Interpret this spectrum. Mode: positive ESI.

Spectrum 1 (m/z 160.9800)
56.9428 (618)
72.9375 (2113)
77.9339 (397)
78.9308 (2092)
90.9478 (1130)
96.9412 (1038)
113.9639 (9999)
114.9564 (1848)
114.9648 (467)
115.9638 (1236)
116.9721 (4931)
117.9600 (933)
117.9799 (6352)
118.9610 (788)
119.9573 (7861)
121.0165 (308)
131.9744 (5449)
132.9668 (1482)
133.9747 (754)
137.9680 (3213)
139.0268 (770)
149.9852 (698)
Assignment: Likely inorganic or metal-containing ion. Elutes at 8.3 min.

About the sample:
Instrument: Q Exactive
Study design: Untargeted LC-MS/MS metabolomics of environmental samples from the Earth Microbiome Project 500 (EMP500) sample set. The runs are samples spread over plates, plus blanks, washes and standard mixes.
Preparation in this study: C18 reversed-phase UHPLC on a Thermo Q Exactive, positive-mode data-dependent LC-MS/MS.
Run type: standard
Material: standard mix
Method: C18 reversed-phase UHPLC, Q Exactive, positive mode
Study: EMP 500 Metabolomics
Repository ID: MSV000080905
